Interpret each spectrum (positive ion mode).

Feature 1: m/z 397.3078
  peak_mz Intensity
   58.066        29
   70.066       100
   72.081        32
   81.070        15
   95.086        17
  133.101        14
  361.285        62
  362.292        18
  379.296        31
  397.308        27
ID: C22H41N2O4+; most likely C22H40N2O4 as [M+H]+. No structure assigned. Retention 218 s.
Peaks: 58.066 C3H8N+ | 70.066 C4H8N+ | 72.081 C4H10N+ | 81.070 C6H9+ | 95.086 C7H11+ | 133.101 C10H13+ | 361.285 C22H37N2O2+ (2 H2O lost) | 362.292 C22H38N2O2+• | 379.296 C22H39N2O3+ (H2O lost) | 397.308 C22H41N2O4+ (precursor)

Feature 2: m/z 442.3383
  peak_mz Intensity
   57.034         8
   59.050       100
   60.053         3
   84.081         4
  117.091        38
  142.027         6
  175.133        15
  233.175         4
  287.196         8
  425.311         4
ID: [M+NH4]+ of C21H44O8, probably PPG (7), CC(O)COC(C)COC(C)COC(C)COC(C)COC(C)COC(C)CO. Retention 218 s.
Peaks: 57.034 C3H5O+ | 59.050 C3H7O+ | 117.091 C6H13O2+ | 175.133 C9H19O3+
Structure candidates for C21H44O8 [M+NH4]+, most likely first: 0.85 PPG (7), CC(O)COC(C)COC(C)COC(C)COC(C)COC(C)COC(C)CO | 0.03 CC(O)COCC(C)OCC(C)OCC(C)OCC(C)OCC(C)OCC(C)O | 0.12 not listed

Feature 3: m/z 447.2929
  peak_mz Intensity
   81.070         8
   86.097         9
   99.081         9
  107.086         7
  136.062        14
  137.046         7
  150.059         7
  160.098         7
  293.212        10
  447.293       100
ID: Low-mass fragments fit 160.098 C7H14NO3+, 107.086 C8H11+, 86.097 C5H12N+, 81.070 C6H9+. Often a marker: 86.097 (leucine or isoleucine immonium); isomers are possible. No formula scored well. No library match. Retention 219 s.

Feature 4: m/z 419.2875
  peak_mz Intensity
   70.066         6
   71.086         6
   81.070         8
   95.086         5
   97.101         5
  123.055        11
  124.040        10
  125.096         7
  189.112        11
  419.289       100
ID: Tentative composition C22H40N2NaO4+. Another ion of the same compound would help confirm this. Retention 219 s.
Peaks: 70.066 C4H8N+ | 71.086 C5H11+ | 81.070 C6H9+ | 95.086 C7H11+ | 97.101 C7H13+ | 123.055 C6H7N2O+ | 124.040 C6H6NO2+ | 125.096 C8H13O+ | 189.112 C9H17O4+ | 419.289 C22H40N2NaO4+ (precursor)

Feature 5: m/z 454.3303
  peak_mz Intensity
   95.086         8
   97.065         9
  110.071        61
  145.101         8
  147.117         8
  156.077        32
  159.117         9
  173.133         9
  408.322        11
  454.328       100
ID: Low-mass fragments fit 173.133 C13H17+, 159.117 C12H15+, 147.117 C11H15+, 145.101 C11H13+, 95.086 C7H11+. Tentative formulas, best first: C24H44N3O5+ (100% of fragment height). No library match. Retention 219 s.

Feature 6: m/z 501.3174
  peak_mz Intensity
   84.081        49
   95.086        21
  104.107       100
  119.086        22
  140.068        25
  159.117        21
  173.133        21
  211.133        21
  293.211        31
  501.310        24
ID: Tentative formulas, best first: C25H45N2O8+ (94% of fragment height). The first would be C25H44N2O8 as [M+H]+. Under C25H45N2O8+: fragments: 293.211 C18H29O3+, 211.133 C12H19O3+, 173.133 C13H17+, 159.117 C12H15+, 119.086 C9H11+, 104.107 C5H14NO+, 95.086 C7H11+, 84.081 C5H10N+. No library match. Retention 220 s.

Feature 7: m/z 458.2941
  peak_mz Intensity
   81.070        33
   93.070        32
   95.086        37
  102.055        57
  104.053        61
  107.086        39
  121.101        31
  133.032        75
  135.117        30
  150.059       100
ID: Tentative composition C24H44NO5S+. Retention 220 s.
Peaks: 81.070 C6H9+ | 93.070 C7H9+ | 95.086 C7H11+ | 102.055 C4H8NO2+ | 104.053 C4H10NS+ | 107.086 C8H11+ | 121.101 C9H13+ | 133.032 C5H9O2S+ | 135.117 C10H15+ | 150.059 C5H12NO2S+

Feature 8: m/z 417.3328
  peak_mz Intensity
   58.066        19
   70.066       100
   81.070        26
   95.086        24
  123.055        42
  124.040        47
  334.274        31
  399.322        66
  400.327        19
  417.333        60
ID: Tentative composition C22H45N2O5+. Another ion of the same compound would help confirm this. Retention 220 s.
Peaks: 58.066 C3H8N+ | 70.066 C4H8N+ | 81.070 C6H9+ | 95.086 C7H11+ | 123.055 C6H7N2O+ | 124.040 C6H6NO2+ | 334.274 C21H36NO2+ (CH9NO3 lost) | 399.322 C22H43N2O4+ (H2O lost) | 417.333 C22H45N2O5+ (precursor)

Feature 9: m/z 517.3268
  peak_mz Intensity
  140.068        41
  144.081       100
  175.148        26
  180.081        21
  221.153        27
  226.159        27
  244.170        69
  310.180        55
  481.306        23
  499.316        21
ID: Precursor loses H2O to 499.316, 2 H2O to 481.306. Low-mass fragments fit 144.081 C10H10N+. No formula scored well. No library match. Retention 220 s.

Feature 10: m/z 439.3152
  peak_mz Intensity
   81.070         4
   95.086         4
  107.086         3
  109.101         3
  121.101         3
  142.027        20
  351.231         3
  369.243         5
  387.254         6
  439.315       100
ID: Low-mass fragments fit 121.101 C9H13+, 109.101 C8H13+, 107.086 C8H11+, 95.086 C7H11+, 81.070 C6H9+. No formula scored well. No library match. Retention 221 s.

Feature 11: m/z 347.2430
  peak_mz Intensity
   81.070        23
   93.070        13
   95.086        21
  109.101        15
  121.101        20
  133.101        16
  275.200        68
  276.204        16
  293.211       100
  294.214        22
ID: C18H35O6+; most likely C18H34O6 as [M+H]+. No structure assigned. Class: Fatty Acyls. Retention 222 s.
Peaks: 81.070 C6H9+ | 93.070 C7H9+ | 95.086 C7H11+ | 109.101 C8H13+ | 121.101 C9H13+ | 133.101 C10H13+ | 275.200 C18H27O2+ (H8O4 lost) | 293.211 C18H29O3+ (3 H2O lost)
Structure candidates for C18H34O6 [M+H]+, most likely first: 0.30 Phloionic acid, O=C(O)CCCCCCCC(O)C(O)CCCCCCCC(=O)O | 0.70 not listed

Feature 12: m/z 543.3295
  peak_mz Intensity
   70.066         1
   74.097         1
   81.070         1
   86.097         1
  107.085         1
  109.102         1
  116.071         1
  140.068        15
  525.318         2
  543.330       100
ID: Composition C30H48NaO7+; not identified further. Another ion of the same compound would help confirm this. Retention 222 s.

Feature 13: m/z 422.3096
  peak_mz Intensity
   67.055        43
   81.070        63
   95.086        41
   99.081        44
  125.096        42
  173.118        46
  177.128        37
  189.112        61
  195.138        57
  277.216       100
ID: Probably MG 18:1;O3, C21H40O7, as [M+NH4]+. Retention 223 s.
Peaks: 67.055 C5H7+ | 81.070 C6H9+ | 95.086 C7H11+ | 99.081 C6H11O+ | 125.096 C8H13O+ | 173.118 C9H17O3+ | 177.128 C12H17O+ | 189.112 C9H17O4+ | 195.138 C12H19O2+ | 277.216 C18H29O2+

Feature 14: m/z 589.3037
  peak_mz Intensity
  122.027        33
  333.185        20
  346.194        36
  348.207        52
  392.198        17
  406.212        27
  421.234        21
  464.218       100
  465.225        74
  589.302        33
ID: C33H41N4O6+; most likely C33H40N4O6 as [M+H]+. No structure assigned. Class: Tetrapyrroles and derivatives. Retention 223 s.
Peaks: 333.185 C23H25O2+ | 348.207 C22H26N3O+ | 392.198 C23H26N3O3+ | 406.212 C24H28N3O3+ | 421.234 C22H33N2O6+ | 464.218 C26H30N3O5+ | 465.225 C26H31N3O5+• | 589.302 C33H41N4O6+ (precursor)
Structure candidates for C33H40N4O6 [M+H]+, most likely first: 0.13 CC=C1C(=CC2=NC(=Cc3[nH]c(CC4NC(=O)C(CC)=C4C)c(C)c3CCC(=O)O)C(CCC(=O)O)=C2C)NC(=O)C1C (in silico) | 0.87 not listed

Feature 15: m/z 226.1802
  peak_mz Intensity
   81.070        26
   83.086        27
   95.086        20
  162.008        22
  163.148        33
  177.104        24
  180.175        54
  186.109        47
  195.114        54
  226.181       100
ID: Tentative composition C13H24NO2+. Retention 224 s.
Peaks: 81.070 C6H9+ | 83.086 C6H11+ | 95.086 C7H11+ | 163.148 C12H19+ (CH5NO2 lost) | 180.175 C12H22N+ (CH2O2 lost) | 226.181 C13H24NO2+ (precursor)

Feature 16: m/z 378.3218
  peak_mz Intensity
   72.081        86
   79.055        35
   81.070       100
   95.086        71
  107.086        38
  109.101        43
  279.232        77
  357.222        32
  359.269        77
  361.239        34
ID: Tentative composition C20H44NO5+. A better scan would help confirm this. Retention 226 s.
Peaks: 79.055 C6H7+ | 81.070 C6H9+ | 95.086 C7H11+ | 107.086 C8H11+ | 109.101 C8H13+ | 279.232 C18H31O2+ (C2H13NO3 lost)

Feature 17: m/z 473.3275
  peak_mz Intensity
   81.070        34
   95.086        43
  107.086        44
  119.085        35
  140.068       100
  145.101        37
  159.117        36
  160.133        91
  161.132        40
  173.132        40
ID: Tentative composition C29H45O5+. Retention 227 s.
Peaks: 81.070 C6H9+ | 95.086 C7H11+ | 107.086 C8H11+ | 119.085 C9H11+ | 145.101 C11H13+ | 159.117 C12H15+ | 161.132 C12H17+ | 173.132 C13H17+

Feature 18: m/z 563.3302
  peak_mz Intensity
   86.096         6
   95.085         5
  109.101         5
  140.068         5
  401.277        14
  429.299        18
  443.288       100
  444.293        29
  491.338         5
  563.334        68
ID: Precursor loses C6H10O5 to 401.277. Low-mass fragments fit 95.085 C7H11+, 86.096 C5H12N+. Tentative formulas, best first: C28H48N2NaO8+ (82% of fragment height). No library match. Retention 227 s.

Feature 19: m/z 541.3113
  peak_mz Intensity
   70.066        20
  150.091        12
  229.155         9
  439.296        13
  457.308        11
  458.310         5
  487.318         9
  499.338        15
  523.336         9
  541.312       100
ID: Low-mass fragments fit 70.066 C4H8N+. Often a marker: 70.066 (proline immonium); isomers are possible. No formula scored well. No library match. Retention 227 s.

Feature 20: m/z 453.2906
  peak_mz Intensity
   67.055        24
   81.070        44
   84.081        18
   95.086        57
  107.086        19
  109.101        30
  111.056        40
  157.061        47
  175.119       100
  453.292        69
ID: Low-mass fragments fit 111.056 C5H7N2O+, 109.101 C8H13+, 107.086 C8H11+, 95.086 C7H11+, 84.081 C5H10N+, 81.070 C6H9+, 67.055 C5H7+. Often a marker: 84.081 (lysine or pipecolate immonium); isomers are possible. No formula scored well. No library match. Retention 228 s.

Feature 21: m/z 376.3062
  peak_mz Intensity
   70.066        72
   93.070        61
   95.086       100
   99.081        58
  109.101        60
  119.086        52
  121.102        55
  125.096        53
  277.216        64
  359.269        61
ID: Tentative formulas, best first: C20H42NO5+ (100% of fragment height). Under C20H42NO5+: assigned ions: 277.216 C18H29O2+, 125.096 C8H13O+, 121.102 C9H13+, 119.086 C9H11+, 109.101 C8H13+, 99.081 C6H11O+, 95.086 C7H11+, 93.070 C7H9+. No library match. Retention 229 s.

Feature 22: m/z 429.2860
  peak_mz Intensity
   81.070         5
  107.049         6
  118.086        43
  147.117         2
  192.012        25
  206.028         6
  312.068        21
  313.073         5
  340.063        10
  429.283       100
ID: Low-mass fragments fit 147.117 C11H15+, 118.086 C5H12NO2+, 81.070 C6H9+. No formula scored well. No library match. Retention 230 s.

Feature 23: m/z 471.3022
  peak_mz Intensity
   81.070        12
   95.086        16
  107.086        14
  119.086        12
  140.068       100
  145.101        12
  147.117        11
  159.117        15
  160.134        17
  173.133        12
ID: Low-mass fragments fit 173.133 C13H17+, 159.117 C12H15+, 147.117 C11H15+, 145.101 C11H13+, 119.086 C9H11+, 107.086 C8H11+, 95.086 C7H11+, 81.070 C6H9+. No formula scored well. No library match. Retention 230 s.

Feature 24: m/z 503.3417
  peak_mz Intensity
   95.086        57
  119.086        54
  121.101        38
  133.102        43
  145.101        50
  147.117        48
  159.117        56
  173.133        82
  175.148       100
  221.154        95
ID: Low-mass fragments fit 173.133 C13H17+, 159.117 C12H15+, 147.117 C11H15+, 145.101 C11H13+, 133.102 C10H13+, 121.101 C9H13+, 119.086 C9H11+, 95.086 C7H11+. Tentative formulas, best first: C27H51O6S+ (100% of fragment height). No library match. Retention 230 s.

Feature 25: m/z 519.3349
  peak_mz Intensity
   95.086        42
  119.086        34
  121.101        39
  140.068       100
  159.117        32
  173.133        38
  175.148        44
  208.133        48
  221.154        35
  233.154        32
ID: Low-mass fragments fit 173.133 C13H17+, 159.117 C12H15+, 121.101 C9H13+, 119.086 C9H11+, 95.086 C7H11+. No formula scored well. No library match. Retention 231 s.

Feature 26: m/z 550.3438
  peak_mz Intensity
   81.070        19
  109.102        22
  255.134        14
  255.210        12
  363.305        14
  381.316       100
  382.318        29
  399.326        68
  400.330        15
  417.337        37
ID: C27H52NO8S+; most likely C27H48O8S as [M+NH4]+. No structure assigned. Retention 231 s.

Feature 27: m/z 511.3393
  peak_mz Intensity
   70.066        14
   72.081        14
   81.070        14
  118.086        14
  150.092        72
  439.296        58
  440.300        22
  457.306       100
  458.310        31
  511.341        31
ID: C27H47N2O7+; most likely C27H46N2O7 as [M+H]+. No structure assigned. A better scan would help confirm this. Retention 232 s.
Peaks: 70.066 C4H8N+ | 72.081 C4H10N+ | 81.070 C6H9+ | 118.086 C5H12NO2+ | 150.092 C9H12NO+ | 439.296 C27H39N2O3+ (H8O4 lost) | 457.306 C27H41N2O4+ (3 H2O lost) | 511.341 C27H47N2O7+ (precursor)

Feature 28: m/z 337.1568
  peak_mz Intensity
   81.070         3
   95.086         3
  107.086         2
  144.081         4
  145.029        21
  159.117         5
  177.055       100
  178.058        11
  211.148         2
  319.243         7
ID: [M+H]+ of C20H20N2O3; best candidate, uncertain: COc1cc(C=CC(=O)NCCc2c[nH]c3ccccc23)ccc1O. Retention 233 s.
Peaks: 145.029 C9H5O2+ | 159.117 C12H15+ | 177.055 C10H9O3+
Structure candidates for C20H20N2O3 [M+H]+, most likely first: 0.57 COc1cc(C=CC(=O)NCCc2c[nH]c3ccccc23)ccc1O | 0.43 not listed

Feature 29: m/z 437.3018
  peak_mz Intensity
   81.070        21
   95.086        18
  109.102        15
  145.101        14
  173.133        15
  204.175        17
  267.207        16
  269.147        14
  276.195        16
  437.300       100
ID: Tentative composition C24H41N2O5+. A better scan would help confirm this. Retention 233 s.
Peaks: 81.070 C6H9+ | 95.086 C7H11+ | 109.102 C8H13+ | 145.101 C11H13+ | 173.133 C13H17+ | 204.175 C14H22N+ | 267.207 C15H27N2O2+ | 276.195 C17H26NO2+ | 437.300 C24H41N2O5+ (precursor)

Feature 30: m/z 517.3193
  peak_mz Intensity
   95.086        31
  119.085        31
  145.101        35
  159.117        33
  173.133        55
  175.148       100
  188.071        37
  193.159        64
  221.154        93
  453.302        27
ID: C30H45O7+; most likely C30H44O7 as [M+H]+. No structure assigned. Class: Prenol lipids. Retention 234 s.
Peaks: 95.086 C7H11+ | 119.085 C9H11+ | 145.101 C11H13+ | 159.117 C12H15+ | 173.133 C13H17+ | 175.148 C13H19+ | 193.159 C13H21O+ | 221.154 C14H21O2+ | 453.302 C29H41O4+ (CH2O2 + H2O lost)

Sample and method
Organism or sample type: Mus musculus
MS platform: Q Exactive
Material: feces
Strain: C57BL/6N
Method: C18 UHPLC, Q Exactive, positive mode
Dataset: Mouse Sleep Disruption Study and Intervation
Tags: Sleep Disruption
MassIVE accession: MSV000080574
